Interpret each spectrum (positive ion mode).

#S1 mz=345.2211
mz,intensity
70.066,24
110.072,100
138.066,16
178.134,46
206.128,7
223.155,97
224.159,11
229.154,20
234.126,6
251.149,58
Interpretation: Likely magnesium adduct ion: MgC13H34N2O5Na+. It comes off at 252 s.

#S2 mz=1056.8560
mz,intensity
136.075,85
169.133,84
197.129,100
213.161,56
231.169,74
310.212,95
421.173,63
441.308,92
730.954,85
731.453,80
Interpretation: Not annotated. It comes off at 314 s.

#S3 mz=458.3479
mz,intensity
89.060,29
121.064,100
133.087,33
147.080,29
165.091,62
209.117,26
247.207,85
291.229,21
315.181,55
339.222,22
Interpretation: Tentatively CCCCCCC(C)(C)c1ccc(OCCOCCOCCOCCOCCO)cc1 or a related isomer (C25H44O6, [M+NH4]+). Likely class: Benzene and substituted derivatives. It comes off at 463 s.
Possible structures for C25H44O6 [M+NH4]+ (probability): 0.43 CCCCCCC(C)(C)c1ccc(OCCOCCOCCOCCOCCO)cc1 | 0.11 CCCCCCCCCc1ccc(OCCOCCOCCOCCOCCO)cc1 | 0.04 CCCCCC(C)(CC)c1ccc(OCCOCCOCCOCCOCCO)cc1 | 0.04 CCC(C)CCC(CC)c1ccc(OCCOCCOCCOCCOCCO)cc1 | 0.38 something else
Peaks: 121.064 C8H9O+ | 147.080 C10H11O+ | 165.091 C10H13O2+ | 209.117 C12H17O3+ | 247.207 C17H27O+ | 315.181 C16H27O6+

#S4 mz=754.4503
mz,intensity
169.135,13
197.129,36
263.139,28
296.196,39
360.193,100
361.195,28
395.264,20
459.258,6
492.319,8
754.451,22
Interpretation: Ion formula probably C39H60N7O8+. It comes off at 269 s.
Possible structures for C39H59N7O8 [M+H]+ (probability): 0.07 CC(C)C(NC(=O)C1CCCN1)C(=O)NC(C(=O)NC(C(=O)N1CCCC1C(=O)N1CCCC1C(=O)NC(Cc1ccccc1)C(=O)O)C(C)C)C(C)C (in silico) | 0.03 CC(C)C(N)C(=O)N1CCCC1C(=O)NC(C(=O)NC(C(=O)N1CCCC1C(=O)N1CCCC1C(=O)NC(Cc1ccccc1)C(=O)O)C(C)C)C(C)C (in silico) | 0.90 something else
Peaks: 197.129 C10H17N2O2+ | 263.139 C14H19N2O3+ | 492.319 C25H42N5O5+ | 754.451 precursor

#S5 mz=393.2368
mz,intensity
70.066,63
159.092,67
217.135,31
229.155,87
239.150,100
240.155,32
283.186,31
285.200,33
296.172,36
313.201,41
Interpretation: By mass alone: 159.092 C10H11N2+, 70.066 C4H8N+. Possible markers: 159.092 (tryptophan immonium), 70.066 (proline immonium). It comes off at 244 s.

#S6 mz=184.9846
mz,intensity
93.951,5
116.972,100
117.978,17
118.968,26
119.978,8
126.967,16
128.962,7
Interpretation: Likely inorganic or metal-containing ion. It comes off at 668 s.

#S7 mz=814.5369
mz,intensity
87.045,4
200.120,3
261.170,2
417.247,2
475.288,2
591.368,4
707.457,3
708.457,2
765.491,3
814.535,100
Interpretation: Ion formula probably C47H77NO8P+. A better scan would help confirm this. It comes off at 637 s.
Peaks: 87.045 C4H7O2+ | 261.170 C13H25O5+ | 708.457 C39H67NO8P+ | 814.535 precursor

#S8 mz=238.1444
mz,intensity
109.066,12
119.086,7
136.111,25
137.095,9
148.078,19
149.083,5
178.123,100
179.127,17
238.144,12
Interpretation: Likely formula C13H19NO3 ([M+H]+, ion C13H20NO3+). A better scan would help confirm this. It comes off at 327 s.
Peaks: 109.066 C7H9O+ | 119.086 C9H11+ | 136.111 C9H14N+ | 178.123 C11H16NO+ | 238.144 precursor

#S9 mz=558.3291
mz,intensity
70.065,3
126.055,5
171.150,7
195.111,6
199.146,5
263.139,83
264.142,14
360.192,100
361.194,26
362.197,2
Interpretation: [M+H]+ of C29H43N5O6; probably CC(C)C(N)C(=O)NC(C(=O)N1CCCC1C(=O)N1CCCC1C(=O)NC(Cc1ccccc1)C(=O)O)C(C)C or a near isomer. Likely class: Polypeptides. It comes off at 241 s.
Possible structures for C29H43N5O6 [M+H]+ (probability): 0.79 CC(C)C(N)C(=O)NC(C(=O)N1CCCC1C(=O)N1CCCC1C(=O)NC(Cc1ccccc1)C(=O)O)C(C)C | 0.21 something else
Peaks: 126.055 C6H8NO2+ | 171.150 C9H19N2O+ | 263.139 C14H19N2O3+ | 360.192 C19H26N3O4+

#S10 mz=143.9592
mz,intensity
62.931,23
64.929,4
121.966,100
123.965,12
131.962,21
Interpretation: Likely inorganic or metal-containing ion. It comes off at 727 s.

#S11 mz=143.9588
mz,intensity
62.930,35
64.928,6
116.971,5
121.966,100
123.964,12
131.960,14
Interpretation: Likely inorganic or metal-containing ion. It comes off at 731 s.

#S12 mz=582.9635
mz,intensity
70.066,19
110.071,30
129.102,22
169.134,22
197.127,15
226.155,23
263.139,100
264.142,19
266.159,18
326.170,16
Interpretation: By mass alone: 129.102 C6H13N2O+, 110.071 C5H8N3+, 70.066 C4H8N+. Possible markers: 110.071 (histidine immonium), 70.066 (proline immonium). It comes off at 245 s.

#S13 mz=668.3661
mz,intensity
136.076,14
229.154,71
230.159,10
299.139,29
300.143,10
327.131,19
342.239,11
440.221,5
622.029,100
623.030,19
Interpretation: Likely formula C35H49N5O8 ([M+H]+, ion C35H50N5O8+). Likely class: Polypeptides. It comes off at 268 s.
Peaks: 136.076 C8H10NO+ | 229.154 C11H21N2O3+ | 299.139 C17H19N2O3+ | 327.131 C13H19N4O6+ | 342.239 C17H32N3O4+

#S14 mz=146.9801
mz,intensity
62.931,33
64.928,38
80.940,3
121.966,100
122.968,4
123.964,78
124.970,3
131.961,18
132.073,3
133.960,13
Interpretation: Likely inorganic or metal-containing ion. It comes off at 787 s.

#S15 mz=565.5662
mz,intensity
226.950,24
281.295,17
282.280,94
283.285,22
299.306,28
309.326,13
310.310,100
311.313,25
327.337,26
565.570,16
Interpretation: Tentatively N-[2-(hexadecanoylamino)ethyl]octadecanamide, CCCCCCCCCCCCCCCCCC(=O)NCCNC(=O)CCCCCCCCCCCCCCC or a related isomer (C36H72N2O2, [M+H]+). It comes off at 788 s.
Possible structures for C36H72N2O2 [M+H]+ (probability): 0.63 N-[2-(hexadecanoylamino)ethyl]octadecanamide, CCCCCCCCCCCCCCCCCC(=O)NCCNC(=O)CCCCCCCCCCCCCCC | 0.37 something else
Peaks: 281.295 C18H37N2+ | 282.280 C18H36NO+ | 299.306 C18H39N2O+ | 309.326 C20H41N2+ | 310.310 C20H40NO+ | 327.337 C20H43N2O+ | 565.570 precursor

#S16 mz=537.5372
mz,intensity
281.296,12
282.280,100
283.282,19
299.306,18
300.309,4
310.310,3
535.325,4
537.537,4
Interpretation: Tentatively N-[2-(hexadecanoylamino)ethyl]hexadecanamide, CCCCCCCCCCCCCCCC(=O)NCCNC(=O)CCCCCCCCCCCCCCC or a related isomer (C34H68N2O2, [M+H]+). Likely class: Fatty Acyls. It comes off at 720 s.
Possible structures for C34H68N2O2 [M+H]+ (probability): 0.68 N-[2-(hexadecanoylamino)ethyl]hexadecanamide, CCCCCCCCCCCCCCCC(=O)NCCNC(=O)CCCCCCCCCCCCCCC | 0.32 something else
Peaks: 281.296 C18H37N2+ | 282.280 C18H36NO+ | 299.306 C18H39N2O+ | 537.537 precursor

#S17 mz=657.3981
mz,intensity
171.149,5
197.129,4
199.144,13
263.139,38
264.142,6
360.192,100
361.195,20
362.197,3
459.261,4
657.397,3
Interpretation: [M+H]+ of C34H52N6O7; probably CC(C)C(N)C(=O)NC(C(=O)NC(C(=O)N1CCCC1C(=O)N1CCCC1C(=O)NC(Cc1ccccc1)C(=O)O)C(C)C)C(C)C or a near isomer. Likely class: Polypeptides. It comes off at 257 s.
Possible structures for C34H52N6O7 [M+H]+ (probability): 0.72 CC(C)C(N)C(=O)NC(C(=O)NC(C(=O)N1CCCC1C(=O)N1CCCC1C(=O)NC(Cc1ccccc1)C(=O)O)C(C)C)C(C)C | 0.28 something else
Peaks: 171.149 C9H19N2O+ | 199.144 C10H19N2O2+ | 263.139 C14H19N2O3+ | 360.192 C19H26N3O4+ | 459.261 C24H35N4O5+ | 657.397 precursor

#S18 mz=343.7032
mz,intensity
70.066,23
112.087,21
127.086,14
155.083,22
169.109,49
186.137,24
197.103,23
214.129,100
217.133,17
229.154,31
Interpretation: By mass alone: 70.066 C4H8N+. Possible markers: 70.066 (proline immonium). It comes off at 234 s.

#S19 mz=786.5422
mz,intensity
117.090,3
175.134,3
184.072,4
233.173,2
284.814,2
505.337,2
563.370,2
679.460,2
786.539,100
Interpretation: Ion formula probably C44H78NNaO7P+. Another ion of the same compound would help confirm this. It comes off at 607 s.

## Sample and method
Source given for the study: food metagenome
Mass spectrometer: maXis
Study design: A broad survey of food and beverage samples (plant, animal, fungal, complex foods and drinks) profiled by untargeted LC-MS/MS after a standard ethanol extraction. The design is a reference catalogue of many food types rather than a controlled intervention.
Setting: solid material, frozen
Extract: ethanol-water (19:1)
Method: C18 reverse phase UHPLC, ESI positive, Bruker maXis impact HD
Material: Cheese_sheep_hard
Study: GFOP - Food - Beverage - Data set 1
Keywords: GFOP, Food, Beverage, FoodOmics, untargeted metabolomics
